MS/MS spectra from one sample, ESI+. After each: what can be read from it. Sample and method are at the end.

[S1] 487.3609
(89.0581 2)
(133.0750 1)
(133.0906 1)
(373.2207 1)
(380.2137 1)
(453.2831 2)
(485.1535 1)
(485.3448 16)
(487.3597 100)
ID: Ion formula probably C25H52NaO7+. Another ion of the same compound would help confirm this. Retention 6.4 min.

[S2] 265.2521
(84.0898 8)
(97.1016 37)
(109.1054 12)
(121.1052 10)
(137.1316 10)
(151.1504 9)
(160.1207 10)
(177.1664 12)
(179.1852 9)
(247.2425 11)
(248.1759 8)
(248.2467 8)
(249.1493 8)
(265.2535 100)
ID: Ion formula C18H33O+; adduct and structure open. Retention 6.4 min.

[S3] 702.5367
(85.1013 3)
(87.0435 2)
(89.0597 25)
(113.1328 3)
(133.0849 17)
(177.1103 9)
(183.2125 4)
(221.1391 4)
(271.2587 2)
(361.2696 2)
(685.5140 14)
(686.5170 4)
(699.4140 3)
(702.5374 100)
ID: Tentatively CCCCCCCCCCCCCOCCOCCOCCOCCOCCOCCOCCOCCOCCOCCOCCO or a related isomer (C35H72O12, [M+NH4]+). Class: Organooxygen compounds. Retention 6.7 min.
Annotated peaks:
85.1013 C6H13+
87.0435 C4H7O2+
89.0597 C4H9O2+
113.1328 C8H17+
133.0849 C6H13O3+
221.1391 C10H21O5+
702.5374 C35H76NO12+ (precursor)
Candidates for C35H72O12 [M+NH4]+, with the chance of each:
CCCCCCCCCCCCCOCCOCCOCCOCCOCCOCCOCCOCCOCCOCCOCCO 0.41
CC(C)CCCCCCCCCCOCCOCCOCCOCCOCCOCCOCCOCCOCCOCCOCCO 0.07
something else 0.52

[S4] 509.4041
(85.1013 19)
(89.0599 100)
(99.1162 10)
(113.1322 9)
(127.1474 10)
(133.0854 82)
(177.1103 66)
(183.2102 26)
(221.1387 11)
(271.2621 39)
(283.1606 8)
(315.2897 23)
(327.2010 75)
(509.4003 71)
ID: Ranked ion formulas (unconfirmed): C27H57O8+ 0.57. The first would be C27H56O8 as [M+H]+. If C27H57O8+: main product ions: 327.2010 C14H31O8+, 315.2897 C19H39O3+, 271.2621 C17H35O2+, 183.2102 C13H27+, 127.1474 C9H19+, 113.1322 C8H17+, 99.1162 C7H15+, 85.1013 C6H13+. Retention 6.8 min.

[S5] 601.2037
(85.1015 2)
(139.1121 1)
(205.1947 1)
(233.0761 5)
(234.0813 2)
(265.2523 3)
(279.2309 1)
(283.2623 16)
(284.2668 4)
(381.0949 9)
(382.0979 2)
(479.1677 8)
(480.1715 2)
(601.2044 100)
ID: Ion formula probably C32H34NaO10+. A better scan would help confirm this. Retention 6.4 min.

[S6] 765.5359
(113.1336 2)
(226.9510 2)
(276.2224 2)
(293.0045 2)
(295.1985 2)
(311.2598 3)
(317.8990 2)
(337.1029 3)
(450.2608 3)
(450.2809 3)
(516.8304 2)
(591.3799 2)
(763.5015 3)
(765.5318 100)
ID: Ion formula probably C38H78NaO13+. Another ion of the same compound would help confirm this. Retention 6.9 min.

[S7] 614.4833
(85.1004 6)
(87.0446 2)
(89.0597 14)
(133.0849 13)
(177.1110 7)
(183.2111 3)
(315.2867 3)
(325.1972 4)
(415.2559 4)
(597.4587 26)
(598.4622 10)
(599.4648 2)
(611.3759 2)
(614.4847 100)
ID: Tentatively CCCCCCCCCCCCCOCCOCCOCCOCCOCCOCCOCCOCCOCCO or a related isomer (C31H64O10, [M+NH4]+). Class: Organooxygen compounds. Retention 6.7 min.
Annotated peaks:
85.1004 C6H13+
87.0446 C4H7O2+
89.0597 C4H9O2+
133.0849 C6H13O3+
177.1110 C8H17O4+
183.2111 C13H27+
597.4587 C31H65O10+ (loss of NH3)
614.4847 C31H68NO10+ (precursor)
Candidates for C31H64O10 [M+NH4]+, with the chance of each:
CCCCCCCCCCCCCOCCOCCOCCOCCOCCOCCOCCOCCOCCO 0.37
CC(C)CCCCCCCCCCOCCOCCOCCOCCOCCOCCOCCOCCOCCO 0.06
CCCCCCCCCCC(C)COCCOCCOCCOCCOCCOCCOCCOCCOCCO 0.04
something else 0.53

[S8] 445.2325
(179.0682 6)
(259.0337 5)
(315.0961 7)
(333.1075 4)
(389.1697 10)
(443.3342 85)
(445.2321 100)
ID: Ion formula probably C20H39NaO7P+. Retention 6.6 min.

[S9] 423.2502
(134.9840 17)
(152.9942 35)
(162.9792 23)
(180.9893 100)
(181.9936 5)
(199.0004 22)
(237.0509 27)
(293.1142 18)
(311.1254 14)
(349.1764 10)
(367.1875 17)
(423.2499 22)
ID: Likely dibutyl 2-dibutoxyphosphorylbutanedioate, CCCCOC(=O)CC(C(=O)OCCCC)P(=O)(OCCCC)OCCCC (C20H39O7P, [M+H]+). Retention 6.6 min.
Annotated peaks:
134.9840 C3H4O4P+
152.9942 C3H6O5P+
162.9792 C4H4O5P+
180.9893 C4H6O6P+
199.0004 C4H8O7P+
237.0509 C8H14O6P+ (loss of C12H26O)
293.1142 C12H22O6P+ (loss of C8H18O)
311.1254 C12H24O7P+ (loss of C8H16)
349.1764 C16H30O6P+ (loss of C4H10O)
367.1875 C16H32O7P+ (loss of C4H8)
423.2499 C20H40O7P+ (precursor)
Candidates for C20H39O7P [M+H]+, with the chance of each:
dibutyl 2-dibutoxyphosphorylbutanedioate, CCCCOC(=O)CC(C(=O)OCCCC)P(=O)(OCCCC)OCCCC 0.76
something else 0.24

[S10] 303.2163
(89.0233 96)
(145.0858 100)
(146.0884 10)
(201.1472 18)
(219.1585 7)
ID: Likely dibutyl 2-butoxybutanedioate, CCCCOC(=O)CC(OCCCC)C(=O)OCCCC (C16H30O5, [M+H]+). Retention 6.6 min.
Annotated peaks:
89.0233 C3H5O3+
145.0858 C7H13O3+ (loss of C9H18O2)
201.1472 C11H21O3+ (loss of C5H10O2)
219.1585 C11H23O4+ (loss of C5H8O)
Candidates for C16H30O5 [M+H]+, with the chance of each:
dibutyl 2-butoxybutanedioate, CCCCOC(=O)CC(OCCCC)C(=O)OCCCC 0.72
bis(2-methylpropyl) 2-(2-methylpropoxy)butanedioate, CC(C)COC(=O)CC(OCC(C)C)C(=O)OCC(C)C 0.03
something else 0.25

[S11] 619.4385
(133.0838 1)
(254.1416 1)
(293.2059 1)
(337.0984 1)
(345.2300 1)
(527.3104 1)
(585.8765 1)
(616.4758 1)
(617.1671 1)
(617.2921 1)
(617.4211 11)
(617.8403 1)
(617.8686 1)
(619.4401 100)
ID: Ion formula probably C31H64NaO10+. Another ion of the same compound would help confirm this. Retention 6.4 min.

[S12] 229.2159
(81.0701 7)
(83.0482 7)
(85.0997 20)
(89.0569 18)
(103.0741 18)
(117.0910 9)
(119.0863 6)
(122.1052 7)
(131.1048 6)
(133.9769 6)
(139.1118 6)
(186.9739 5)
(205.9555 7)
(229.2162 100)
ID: Likely formula C14H28O2 ([M+H]+, ion C14H29O2+). Retention 6.9 min.

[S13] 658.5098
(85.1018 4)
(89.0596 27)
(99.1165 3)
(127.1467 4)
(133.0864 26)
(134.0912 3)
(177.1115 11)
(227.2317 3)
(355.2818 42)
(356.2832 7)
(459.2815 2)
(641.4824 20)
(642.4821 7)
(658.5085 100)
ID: Tentatively C13-Alcohol-10-ethoxylate, CCCCCCCCCCCCCOCCOCCOCCOCCOCCOCCOCCOCCOCCOCCO or a related isomer (C33H68O11, [M+NH4]+). Class: Organooxygen compounds. Retention 6.6 min.
Annotated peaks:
85.1018 C6H13+
89.0596 C4H9O2+
99.1165 C7H15+
133.0864 C6H13O3+
177.1115 C8H17O4+
355.2818 C21H39O4+
459.2815 C20H43O11+ (loss of C13H29N)
641.4824 C33H69O11+ (loss of NH3)
658.5085 C33H72NO11+ (precursor)
Candidates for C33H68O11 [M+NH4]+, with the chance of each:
C13-Alcohol-10-ethoxylate, CCCCCCCCCCCCCOCCOCCOCCOCCOCCOCCOCCOCCOCCOCCO 0.40
CC(C)CCCCCCCCCCOCCOCCOCCOCCOCCOCCOCCOCCOCCOCCO 0.07
something else 0.53

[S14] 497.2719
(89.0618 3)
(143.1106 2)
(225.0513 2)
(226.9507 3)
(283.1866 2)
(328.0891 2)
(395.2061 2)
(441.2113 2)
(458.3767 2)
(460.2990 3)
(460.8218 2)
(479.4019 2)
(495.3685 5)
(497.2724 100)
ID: Ion formula probably C28H42NaO4S+. A better scan would help confirm this. Retention 6.8 min.

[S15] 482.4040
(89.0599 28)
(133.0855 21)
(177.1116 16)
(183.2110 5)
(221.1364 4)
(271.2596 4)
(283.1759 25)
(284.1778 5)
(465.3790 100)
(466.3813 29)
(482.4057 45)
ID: Likely formula C25H52O7 ([M+NH4]+, ion C25H56NO7+). Class: Organooxygen compounds. Retention 6.7 min.
Annotated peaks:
183.2110 C13H27+
283.1759 C12H27O7+ (loss of C13H29N)
465.3790 C25H53O7+ (loss of NH3)
482.4057 C25H56NO7+ (precursor)
Candidates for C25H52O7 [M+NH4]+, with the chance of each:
CCCCCCCCCCCCCOCCOCCOCCOCCOCCOCCO 0.33
CC(C)CCCCCCCCCCOCCOCCOCCOCCOCCOCCO 0.15
something else 0.52

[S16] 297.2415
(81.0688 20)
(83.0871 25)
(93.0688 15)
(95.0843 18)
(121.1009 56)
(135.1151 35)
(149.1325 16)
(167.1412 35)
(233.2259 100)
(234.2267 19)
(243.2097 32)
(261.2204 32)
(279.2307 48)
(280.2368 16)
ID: Likely formula C18H32O3 ([M+H]+, ion C18H33O3+). Retention 6.4 min.
Annotated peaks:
81.0688 C6H9+
93.0688 C7H9+
121.1009 C9H13+ (loss of C9H20O3)
149.1325 C11H17+ (loss of C7H16O3)
233.2259 C17H29+ (loss of CH2O2 + H2O)
243.2097 C18H27+ (loss of 3 H2O)
261.2204 C18H29O+ (loss of 2 H2O)
279.2307 C18H31O2+ (loss of H2O)

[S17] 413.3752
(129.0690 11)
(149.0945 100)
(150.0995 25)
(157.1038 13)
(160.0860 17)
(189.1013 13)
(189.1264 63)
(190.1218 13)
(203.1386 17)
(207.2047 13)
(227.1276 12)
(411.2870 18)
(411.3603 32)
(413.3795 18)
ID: Ion formula C29H49O+; adduct and structure open. A better scan would help confirm this. Retention 7.1 min.

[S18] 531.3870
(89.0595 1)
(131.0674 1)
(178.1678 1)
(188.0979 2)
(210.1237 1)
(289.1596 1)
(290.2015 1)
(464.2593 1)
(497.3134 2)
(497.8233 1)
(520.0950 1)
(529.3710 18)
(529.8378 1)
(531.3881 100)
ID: Ion formula probably C27H56NaO8+. Another ion of the same compound would help confirm this. Retention 6.4 min.

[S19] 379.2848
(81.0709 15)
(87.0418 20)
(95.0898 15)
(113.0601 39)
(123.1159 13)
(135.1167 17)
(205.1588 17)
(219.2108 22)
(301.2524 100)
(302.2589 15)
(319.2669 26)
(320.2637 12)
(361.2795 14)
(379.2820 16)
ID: Likely formula C23H38O4 ([M+H]+, ion C23H39O4+). Retention 7.1 min.
Annotated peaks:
113.0601 C6H9O2+
123.1159 C9H15+
135.1167 C10H15+
205.1588 C14H21O+ (loss of C9H18O3)
219.2108 C16H27+ (loss of C7H12O4)
301.2524 C21H33O+ (loss of C2H6O3)
302.2589 C21H34O+•
379.2820 C23H39O4+ (precursor)
Candidates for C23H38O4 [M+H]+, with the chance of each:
Persenone A, CCCCCC=CCC=CCCCCCC=CC(=O)CC(O)COC(C)=O 0.51
something else 0.49

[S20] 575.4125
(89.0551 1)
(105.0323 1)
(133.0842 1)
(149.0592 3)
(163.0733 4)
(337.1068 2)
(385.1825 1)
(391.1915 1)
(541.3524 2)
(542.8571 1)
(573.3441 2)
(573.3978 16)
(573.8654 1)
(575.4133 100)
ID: Ion formula C29H60NaO9+; adduct and structure open. Another ion of the same compound would help confirm this. Retention 6.4 min.

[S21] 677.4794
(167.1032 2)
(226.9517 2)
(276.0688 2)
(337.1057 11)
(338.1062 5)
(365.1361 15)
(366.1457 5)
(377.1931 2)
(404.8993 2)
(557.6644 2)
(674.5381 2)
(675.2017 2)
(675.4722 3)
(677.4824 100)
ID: Ion formula probably C34H70NaO11+. Another ion of the same compound would help confirm this. Retention 6.8 min.

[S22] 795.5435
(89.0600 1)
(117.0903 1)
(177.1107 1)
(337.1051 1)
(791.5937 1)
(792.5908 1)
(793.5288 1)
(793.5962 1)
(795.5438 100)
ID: Ion formula probably C39H80NaO14+. Another ion of the same compound would help confirm this. Retention 6.4 min.

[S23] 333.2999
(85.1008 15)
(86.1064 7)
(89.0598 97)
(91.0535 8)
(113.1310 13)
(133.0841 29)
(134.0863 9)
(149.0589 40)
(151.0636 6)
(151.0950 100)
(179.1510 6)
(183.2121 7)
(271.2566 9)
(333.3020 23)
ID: Ion formula C19H41O4+; adduct and structure open. A better scan would help confirm this. Retention 6.8 min.

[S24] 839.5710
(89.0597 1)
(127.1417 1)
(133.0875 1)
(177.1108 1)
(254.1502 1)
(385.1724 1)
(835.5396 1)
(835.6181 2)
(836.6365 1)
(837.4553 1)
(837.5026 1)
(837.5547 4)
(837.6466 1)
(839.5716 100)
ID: Ion formula probably C41H84NaO15+. Another ion of the same compound would help confirm this. Retention 6.4 min.

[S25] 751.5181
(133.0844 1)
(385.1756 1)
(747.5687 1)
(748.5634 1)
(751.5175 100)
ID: Ion formula probably C37H76NaO13+. Another ion of the same compound would help confirm this. Retention 6.5 min.

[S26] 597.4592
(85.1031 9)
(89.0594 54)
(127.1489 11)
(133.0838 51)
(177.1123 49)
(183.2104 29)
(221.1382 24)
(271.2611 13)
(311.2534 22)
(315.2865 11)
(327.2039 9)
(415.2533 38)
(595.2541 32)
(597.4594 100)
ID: Ion formula probably C31H65O10+. A better scan would help confirm this. Retention 6.7 min.
Annotated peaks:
89.0594 C4H9O2+
127.1489 C9H19+
177.1123 C8H17O4+
183.2104 C13H27+
221.1382 C10H21O5+
415.2533 C18H39O10+ (loss of C13H26)
597.4594 C31H65O10+ (precursor)
Candidates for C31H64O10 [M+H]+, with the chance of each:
CCCCCCCCCCCCCOCCOCCOCCOCCOCCOCCOCCOCCOCCO 0.08
CCCCCCCC(CCCCC)OCCOCCOCCOCCOCCOCCOCCOCCOCCO 0.03
something else 0.89

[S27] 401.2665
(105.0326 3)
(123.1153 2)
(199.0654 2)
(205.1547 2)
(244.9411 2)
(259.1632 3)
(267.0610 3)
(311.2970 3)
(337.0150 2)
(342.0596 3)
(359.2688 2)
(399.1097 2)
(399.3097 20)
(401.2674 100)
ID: Ion formula probably C23H38NaO4+. Another ion of the same compound would help confirm this. Retention 7.0 min.

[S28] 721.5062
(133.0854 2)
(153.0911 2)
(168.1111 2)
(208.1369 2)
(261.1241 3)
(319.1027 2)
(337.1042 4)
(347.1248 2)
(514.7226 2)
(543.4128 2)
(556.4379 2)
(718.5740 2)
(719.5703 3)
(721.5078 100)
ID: Ion formula probably C36H74NaO12+. Another ion of the same compound would help confirm this. Retention 6.9 min.

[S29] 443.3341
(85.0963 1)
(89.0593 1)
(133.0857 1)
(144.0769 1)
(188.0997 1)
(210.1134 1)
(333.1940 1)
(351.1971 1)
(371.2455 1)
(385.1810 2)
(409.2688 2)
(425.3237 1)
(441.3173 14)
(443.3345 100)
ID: Ion formula probably C23H48NaO6+. Another ion of the same compound would help confirm this. Retention 6.4 min.

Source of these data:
Species: Homo sapiens
Mass spectrometer: maXis
Material: feces
Data set: Danone fermentation study
